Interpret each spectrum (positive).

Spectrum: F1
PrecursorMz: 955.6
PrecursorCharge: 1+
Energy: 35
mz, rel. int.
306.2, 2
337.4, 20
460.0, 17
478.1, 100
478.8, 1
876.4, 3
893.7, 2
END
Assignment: Ion formula probably C46H89N2O14P2+. This ion alone may not settle the call. It comes off at 2432 s.

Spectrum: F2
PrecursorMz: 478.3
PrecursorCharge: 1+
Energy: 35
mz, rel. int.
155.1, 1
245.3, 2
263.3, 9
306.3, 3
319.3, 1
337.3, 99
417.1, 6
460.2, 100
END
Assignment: Ion formula probably C23H45NO7P+. This scan alone may not settle the call. It comes off at 2432 s.

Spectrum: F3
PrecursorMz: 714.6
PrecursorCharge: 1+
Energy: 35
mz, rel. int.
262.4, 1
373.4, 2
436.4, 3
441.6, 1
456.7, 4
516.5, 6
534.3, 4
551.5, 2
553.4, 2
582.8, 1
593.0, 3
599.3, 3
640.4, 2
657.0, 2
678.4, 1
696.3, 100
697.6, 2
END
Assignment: Ion formula probably C40H76NO9+. The call may need more than this one scan. It comes off at 2466 s.

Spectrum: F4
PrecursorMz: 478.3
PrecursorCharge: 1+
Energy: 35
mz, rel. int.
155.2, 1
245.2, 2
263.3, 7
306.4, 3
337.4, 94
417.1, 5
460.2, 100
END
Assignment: Ion formula probably C23H45NO7P+. This scan alone may not settle the call. It comes off at 2434 s.

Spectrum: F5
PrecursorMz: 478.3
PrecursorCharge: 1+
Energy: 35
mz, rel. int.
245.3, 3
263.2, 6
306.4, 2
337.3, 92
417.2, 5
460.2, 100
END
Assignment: Ion formula probably C23H45NO7P+. This scan alone may not settle the call. It comes off at 2438 s.

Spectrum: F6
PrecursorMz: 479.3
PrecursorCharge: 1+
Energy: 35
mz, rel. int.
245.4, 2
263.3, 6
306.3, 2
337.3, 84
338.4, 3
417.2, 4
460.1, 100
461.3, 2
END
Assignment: Ion formula probably C23H45NO7P+. The selected precursor is its M+1 isotope peak. It comes off at 2433 s.

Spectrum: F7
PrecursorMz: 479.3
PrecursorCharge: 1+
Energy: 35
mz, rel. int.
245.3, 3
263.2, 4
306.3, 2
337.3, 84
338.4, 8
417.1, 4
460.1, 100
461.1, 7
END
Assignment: Ion formula probably C23H45NO7P+. The selected precursor is its M+1 isotope peak. It comes off at 2434 s.

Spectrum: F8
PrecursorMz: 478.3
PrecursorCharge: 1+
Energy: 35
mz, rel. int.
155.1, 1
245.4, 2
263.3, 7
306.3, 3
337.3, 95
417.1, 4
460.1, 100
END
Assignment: Ion formula probably C23H45NO7P+. This scan alone may not settle the call. It comes off at 2436 s.

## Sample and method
Source given for the study: Spinacia oleracea
Instrument: LTQ-FT (Thermo Fisher Scientific)
Sample metadata: treatment: UV cut film; tissue: leaf; organism: Spinacia oleracea; cultivar: Kanaji
